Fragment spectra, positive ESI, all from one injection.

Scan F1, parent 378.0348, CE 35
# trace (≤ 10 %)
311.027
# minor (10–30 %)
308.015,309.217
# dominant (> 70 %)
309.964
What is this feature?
Likely inorganic or metal-containing ion. A better scan would help confirm this. Eluted at 598 s.

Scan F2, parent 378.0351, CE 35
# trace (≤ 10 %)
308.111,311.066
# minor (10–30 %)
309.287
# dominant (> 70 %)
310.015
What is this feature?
Likely inorganic or metal-containing ion. A better scan would help confirm this. Eluted at 610 s.

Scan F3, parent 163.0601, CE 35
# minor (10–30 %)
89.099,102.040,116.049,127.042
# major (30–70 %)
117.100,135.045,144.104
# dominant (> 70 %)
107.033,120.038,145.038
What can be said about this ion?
Tentative composition C6H11O5+. A better scan would help confirm this. Much of the strong signal is not assigned to this ion. Eluted at 612 s.

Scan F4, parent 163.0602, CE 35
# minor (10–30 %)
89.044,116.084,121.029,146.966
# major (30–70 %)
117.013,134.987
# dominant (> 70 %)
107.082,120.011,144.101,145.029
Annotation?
Tentative composition C6H11O5+. A better scan would help confirm this. Much of the strong signal is not assigned to this ion. Eluted at 619 s.

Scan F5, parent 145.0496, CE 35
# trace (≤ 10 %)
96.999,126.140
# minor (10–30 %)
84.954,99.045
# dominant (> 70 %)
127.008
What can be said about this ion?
Tentative composition C6H9O4+. A better scan would help confirm this. Much of the strong signal is not assigned to this ion. Eluted at 596 s.

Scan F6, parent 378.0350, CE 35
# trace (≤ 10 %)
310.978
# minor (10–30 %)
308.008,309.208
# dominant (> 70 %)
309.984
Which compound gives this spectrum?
Likely inorganic or metal-containing ion. Eluted at 618 s.

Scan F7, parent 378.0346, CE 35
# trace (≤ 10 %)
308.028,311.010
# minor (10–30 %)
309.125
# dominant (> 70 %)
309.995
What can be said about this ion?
Likely inorganic or metal-containing ion. A better scan would help confirm this. Eluted at 606 s.

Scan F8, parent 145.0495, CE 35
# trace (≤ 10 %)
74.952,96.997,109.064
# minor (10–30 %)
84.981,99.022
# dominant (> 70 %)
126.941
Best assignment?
Tentative composition C6H9O4+. A better scan would help confirm this. Much of the strong signal is not assigned to this ion. Eluted at 604 s.

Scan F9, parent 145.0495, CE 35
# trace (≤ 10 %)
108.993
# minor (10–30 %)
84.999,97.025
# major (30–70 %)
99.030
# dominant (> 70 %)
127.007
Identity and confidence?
Tentative composition C6H9O4+. A better scan would help confirm this. Much of the strong signal is not assigned to this ion. Eluted at 612 s.

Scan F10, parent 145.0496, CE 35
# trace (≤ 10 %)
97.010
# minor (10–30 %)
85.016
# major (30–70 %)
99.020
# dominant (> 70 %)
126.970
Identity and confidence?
Tentative composition C6H9O4+. A better scan would help confirm this. Much of the strong signal is not assigned to this ion. Eluted at 618 s.

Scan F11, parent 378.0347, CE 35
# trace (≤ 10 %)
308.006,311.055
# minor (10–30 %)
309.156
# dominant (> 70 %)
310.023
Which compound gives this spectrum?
Likely inorganic or metal-containing ion. A better scan would help confirm this. Eluted at 604 s.

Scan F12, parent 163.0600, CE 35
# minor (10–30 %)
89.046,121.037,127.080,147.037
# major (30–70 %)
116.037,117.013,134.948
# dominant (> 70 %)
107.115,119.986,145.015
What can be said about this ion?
Tentative composition C6H11O5+. A better scan would help confirm this. Much of the strong signal is not assigned to this ion. Eluted at 607 s.

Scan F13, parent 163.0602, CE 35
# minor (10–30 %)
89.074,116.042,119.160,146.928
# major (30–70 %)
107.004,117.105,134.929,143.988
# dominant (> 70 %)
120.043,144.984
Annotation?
Tentative composition C6H11O5+. A better scan would help confirm this. Much of the strong signal is not assigned to this ion. Eluted at 617 s.

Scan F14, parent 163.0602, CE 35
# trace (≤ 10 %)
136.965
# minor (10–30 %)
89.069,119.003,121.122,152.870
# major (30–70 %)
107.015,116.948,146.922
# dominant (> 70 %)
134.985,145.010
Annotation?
Tentative composition C6H11O5+. Another ion of the same compound would help confirm this. Much of the strong signal is not assigned to this ion. Eluted at 615 s.

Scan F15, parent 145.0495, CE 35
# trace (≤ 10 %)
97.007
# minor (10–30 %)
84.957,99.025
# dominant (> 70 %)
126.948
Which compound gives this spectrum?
Tentative composition C6H9O4+. Much of the strong signal is not assigned to this ion. Eluted at 602 s.

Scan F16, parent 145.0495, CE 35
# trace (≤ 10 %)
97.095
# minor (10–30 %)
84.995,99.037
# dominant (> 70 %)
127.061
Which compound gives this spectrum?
Ion formula C6H9O4+; adduct and structure open. A better scan would help confirm this. Much of the strong signal is not assigned to this ion. Eluted at 598 s.

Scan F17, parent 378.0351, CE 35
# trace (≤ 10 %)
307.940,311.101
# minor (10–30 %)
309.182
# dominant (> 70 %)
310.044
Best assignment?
Likely inorganic or metal-containing ion. A better scan would help confirm this. Eluted at 608 s.

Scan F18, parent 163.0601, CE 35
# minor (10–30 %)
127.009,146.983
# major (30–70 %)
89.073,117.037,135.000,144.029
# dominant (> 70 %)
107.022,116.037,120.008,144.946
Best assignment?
Tentative composition C6H11O5+. A better scan would help confirm this. Much of the strong signal is not assigned to this ion. Eluted at 605 s.

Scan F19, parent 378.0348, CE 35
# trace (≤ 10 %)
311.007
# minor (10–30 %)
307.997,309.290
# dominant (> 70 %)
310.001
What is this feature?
Likely inorganic or metal-containing ion. A better scan would help confirm this. Eluted at 612 s.

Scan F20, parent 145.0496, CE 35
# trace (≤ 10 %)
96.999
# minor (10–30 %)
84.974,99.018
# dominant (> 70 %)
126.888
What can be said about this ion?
Ion formula C6H9O4+; adduct and structure open. A better scan would help confirm this. Much of the strong signal is not assigned to this ion. Eluted at 600 s.

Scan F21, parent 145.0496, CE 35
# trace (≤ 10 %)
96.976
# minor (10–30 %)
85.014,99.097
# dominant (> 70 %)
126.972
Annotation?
Tentative composition C6H9O4+. A better scan would help confirm this. Much of the strong signal is not assigned to this ion. Eluted at 616 s.

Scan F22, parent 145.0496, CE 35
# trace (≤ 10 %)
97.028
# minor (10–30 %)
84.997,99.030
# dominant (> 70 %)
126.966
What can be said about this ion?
Tentative composition C6H9O4+. A better scan would help confirm this. Much of the strong signal is not assigned to this ion. Eluted at 614 s.

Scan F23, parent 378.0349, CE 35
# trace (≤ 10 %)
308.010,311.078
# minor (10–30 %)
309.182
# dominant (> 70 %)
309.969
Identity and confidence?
Likely inorganic or metal-containing ion. A better scan would help confirm this. Eluted at 600 s.

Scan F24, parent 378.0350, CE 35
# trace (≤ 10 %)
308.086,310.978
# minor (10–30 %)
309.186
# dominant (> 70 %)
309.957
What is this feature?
Likely inorganic or metal-containing ion. Eluted at 616 s.

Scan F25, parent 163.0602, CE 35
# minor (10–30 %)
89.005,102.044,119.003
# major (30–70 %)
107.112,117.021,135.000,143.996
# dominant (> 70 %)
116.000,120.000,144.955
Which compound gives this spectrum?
Tentative composition C6H11O5+. A better scan would help confirm this. Much of the strong signal is not assigned to this ion. Eluted at 600 s.

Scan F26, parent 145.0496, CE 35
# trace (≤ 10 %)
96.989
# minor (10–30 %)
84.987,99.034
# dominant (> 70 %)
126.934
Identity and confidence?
Tentative composition C6H9O4+. A better scan would help confirm this. Much of the strong signal is not assigned to this ion. Eluted at 610 s.

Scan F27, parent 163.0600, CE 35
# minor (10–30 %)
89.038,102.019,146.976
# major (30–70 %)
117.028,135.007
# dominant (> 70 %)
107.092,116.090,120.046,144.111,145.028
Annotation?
Tentative composition C6H11O5+. A better scan would help confirm this. Much of the strong signal is not assigned to this ion. Eluted at 602 s.

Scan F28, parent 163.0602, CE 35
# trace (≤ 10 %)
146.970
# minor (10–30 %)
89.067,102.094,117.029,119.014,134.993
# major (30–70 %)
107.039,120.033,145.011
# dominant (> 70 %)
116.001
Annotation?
Ion formula C6H11O5+; adduct and structure open. Another ion of the same compound would help confirm this. Much of the strong signal is not assigned to this ion. Eluted at 594 s.

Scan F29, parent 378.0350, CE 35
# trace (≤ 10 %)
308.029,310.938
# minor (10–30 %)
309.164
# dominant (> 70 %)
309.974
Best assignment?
Likely inorganic or metal-containing ion. A better scan would help confirm this. Eluted at 614 s.

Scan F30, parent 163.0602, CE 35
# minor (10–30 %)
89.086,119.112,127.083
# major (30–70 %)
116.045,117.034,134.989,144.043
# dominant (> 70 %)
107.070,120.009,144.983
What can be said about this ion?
Tentative composition C6H11O5+. Much of the strong signal is not assigned to this ion. Eluted at 609 s.

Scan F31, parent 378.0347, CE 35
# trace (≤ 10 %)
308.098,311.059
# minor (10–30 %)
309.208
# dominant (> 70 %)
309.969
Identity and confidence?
Likely inorganic or metal-containing ion. Eluted at 602 s.

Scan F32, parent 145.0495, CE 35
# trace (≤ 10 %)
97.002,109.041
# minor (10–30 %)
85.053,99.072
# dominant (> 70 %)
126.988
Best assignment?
Tentative composition C6H9O4+. A better scan would help confirm this. Much of the strong signal is not assigned to this ion. Eluted at 606 s.

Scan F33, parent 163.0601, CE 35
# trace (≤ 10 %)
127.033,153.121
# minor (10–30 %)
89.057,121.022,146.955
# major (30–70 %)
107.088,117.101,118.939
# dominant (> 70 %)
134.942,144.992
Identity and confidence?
Tentative composition C6H11O5+. A better scan would help confirm this. Much of the strong signal is not assigned to this ion. Eluted at 599 s.

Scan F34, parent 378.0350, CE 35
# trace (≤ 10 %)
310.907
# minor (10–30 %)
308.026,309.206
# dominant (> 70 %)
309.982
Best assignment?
Likely inorganic or metal-containing ion. Eluted at 596 s.

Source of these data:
Listed for the study as a whole: Jatropha curcas, blank sample
Acquired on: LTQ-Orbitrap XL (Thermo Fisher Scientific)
Sample metadata: organism: Jatropha curcas; isolate: KDRI2022_SE15_JC0003; tissue: fruit; dev stage: stage 3
Project: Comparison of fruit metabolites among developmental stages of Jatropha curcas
